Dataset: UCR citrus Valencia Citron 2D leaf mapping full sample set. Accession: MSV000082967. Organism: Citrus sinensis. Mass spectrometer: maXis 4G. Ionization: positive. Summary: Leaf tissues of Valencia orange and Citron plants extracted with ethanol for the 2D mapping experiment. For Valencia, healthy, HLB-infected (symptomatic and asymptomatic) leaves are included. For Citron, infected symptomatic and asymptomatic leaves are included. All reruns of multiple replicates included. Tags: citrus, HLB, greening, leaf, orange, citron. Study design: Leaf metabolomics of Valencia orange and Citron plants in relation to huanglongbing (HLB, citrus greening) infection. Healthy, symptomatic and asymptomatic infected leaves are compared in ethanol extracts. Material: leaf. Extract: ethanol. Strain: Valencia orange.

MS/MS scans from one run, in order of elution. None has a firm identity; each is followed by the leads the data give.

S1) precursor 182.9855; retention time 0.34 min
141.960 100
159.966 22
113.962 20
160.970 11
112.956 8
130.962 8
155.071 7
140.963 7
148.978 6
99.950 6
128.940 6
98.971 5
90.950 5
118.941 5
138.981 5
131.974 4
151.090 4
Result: Likely inorganic or metal-containing ion.

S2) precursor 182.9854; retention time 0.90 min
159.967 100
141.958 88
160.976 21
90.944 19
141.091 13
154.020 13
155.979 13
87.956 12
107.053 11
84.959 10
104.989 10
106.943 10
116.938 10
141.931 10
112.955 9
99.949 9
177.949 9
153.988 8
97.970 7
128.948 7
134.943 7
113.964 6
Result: Likely inorganic or metal-containing ion. A better scan would help confirm this.

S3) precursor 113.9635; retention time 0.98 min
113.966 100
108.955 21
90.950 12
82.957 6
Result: Likely inorganic or metal-containing ion. A better scan would help confirm this.

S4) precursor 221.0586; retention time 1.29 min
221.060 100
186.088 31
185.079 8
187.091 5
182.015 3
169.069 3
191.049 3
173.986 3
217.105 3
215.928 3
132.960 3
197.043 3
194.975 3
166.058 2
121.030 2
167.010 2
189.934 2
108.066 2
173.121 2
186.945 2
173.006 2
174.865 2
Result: The ion is C10H10ClN4+. A better scan would help confirm this.

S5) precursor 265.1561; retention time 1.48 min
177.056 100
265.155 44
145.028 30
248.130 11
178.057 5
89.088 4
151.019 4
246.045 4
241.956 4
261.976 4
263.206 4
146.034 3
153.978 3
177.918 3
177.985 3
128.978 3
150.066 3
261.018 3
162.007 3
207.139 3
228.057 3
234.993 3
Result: The ion is C14H21N2O3+. A better scan would help confirm this.

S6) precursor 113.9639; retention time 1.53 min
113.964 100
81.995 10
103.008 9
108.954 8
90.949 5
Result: Likely inorganic or metal-containing ion. A better scan would help confirm this.

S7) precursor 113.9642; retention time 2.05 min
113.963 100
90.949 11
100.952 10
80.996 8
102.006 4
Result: Reads as iron adduct ion (FeC2H4NO+). A better scan would help confirm this.

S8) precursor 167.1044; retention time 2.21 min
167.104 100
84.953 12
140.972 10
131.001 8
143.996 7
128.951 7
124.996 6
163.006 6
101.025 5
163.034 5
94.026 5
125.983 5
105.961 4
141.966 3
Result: Best ion formula, uncertain: C6H11N6+. A better scan would help confirm this.

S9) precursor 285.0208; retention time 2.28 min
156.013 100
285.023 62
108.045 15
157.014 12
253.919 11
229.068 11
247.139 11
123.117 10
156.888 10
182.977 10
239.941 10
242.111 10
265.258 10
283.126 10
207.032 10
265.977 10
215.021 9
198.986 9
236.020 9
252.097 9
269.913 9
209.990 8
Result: Unassigned.

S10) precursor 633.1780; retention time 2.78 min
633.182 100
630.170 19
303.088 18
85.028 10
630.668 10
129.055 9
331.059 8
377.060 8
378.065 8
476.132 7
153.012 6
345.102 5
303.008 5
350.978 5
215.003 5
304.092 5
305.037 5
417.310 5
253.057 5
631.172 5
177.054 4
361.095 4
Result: Best ion formula, uncertain: C28H34NaO15+.
Assigned peaks: 85.028 C4H5O2+; 129.055 C6H9O3+; 177.054 C10H9O3+; 215.003 C4H7O10+; 303.008 C12H8NaO8+; 303.088 C16H15O6+; 345.102 C11H21O12+; 350.978 C8H8NaO14+; 361.095 C11H21O13+; 377.060 C19H14NaO7+; 633.182 C28H34NaO15+ (precursor)

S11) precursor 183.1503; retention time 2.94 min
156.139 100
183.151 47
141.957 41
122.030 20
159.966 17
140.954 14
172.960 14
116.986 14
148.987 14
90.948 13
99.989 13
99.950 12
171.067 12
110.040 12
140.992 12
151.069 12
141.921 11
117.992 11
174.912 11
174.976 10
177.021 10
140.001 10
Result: The ion is C10H19N2O+. A better scan would help confirm this. Some main peaks are unassigned, so the spectrum may be mixed.

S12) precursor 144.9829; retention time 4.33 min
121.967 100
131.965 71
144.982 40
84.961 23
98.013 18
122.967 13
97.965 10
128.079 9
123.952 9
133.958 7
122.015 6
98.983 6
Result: Best ion formula, uncertain: C5H2N2NaS+. A better scan would help confirm this. Some main peaks are unassigned, so the spectrum may be mixed.

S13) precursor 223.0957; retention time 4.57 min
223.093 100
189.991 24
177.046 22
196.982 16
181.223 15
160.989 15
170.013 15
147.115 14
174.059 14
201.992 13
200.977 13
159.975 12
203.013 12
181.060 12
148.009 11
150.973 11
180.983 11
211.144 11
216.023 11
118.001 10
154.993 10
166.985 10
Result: Best ion formula, uncertain: C10H16NaO4+. Another ion of the same compound would help confirm this. Some main peaks are unassigned, so the spectrum may be mixed.

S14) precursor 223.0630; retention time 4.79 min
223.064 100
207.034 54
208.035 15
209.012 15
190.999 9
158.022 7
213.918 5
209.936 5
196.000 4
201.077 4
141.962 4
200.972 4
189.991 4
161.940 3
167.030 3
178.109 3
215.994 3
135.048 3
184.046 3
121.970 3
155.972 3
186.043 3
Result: Likely siloxane background ion. A better scan would help confirm this.

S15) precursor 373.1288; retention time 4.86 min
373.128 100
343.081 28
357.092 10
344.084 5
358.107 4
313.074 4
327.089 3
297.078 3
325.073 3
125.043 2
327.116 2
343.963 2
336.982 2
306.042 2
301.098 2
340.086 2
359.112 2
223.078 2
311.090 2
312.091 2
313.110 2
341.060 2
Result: Likely formula C20H20O7 ([M+H]+, ion C20H21O7+). A better scan would help confirm this.
Assigned peaks: 125.043 C3H9O5+; 311.090 C18H15O5+ (loss of C2H6O2); 343.081 C18H15O7+ (loss of C2H6); 373.128 C20H21O7+ (precursor)
Possible structures for C20H20O7 [M+H]+ (probability): Sinensetin, COc1ccc(-c2cc(=O)c3c(OC)c(OC)c(OC)cc3o2)cc1OC 0.15; Quercetin Pentamethyl Ether, COc1cc(OC)c2c(=O)c(OC)c(-c3ccc(OC)c(OC)c3)oc2c1 0.03; other 0.82
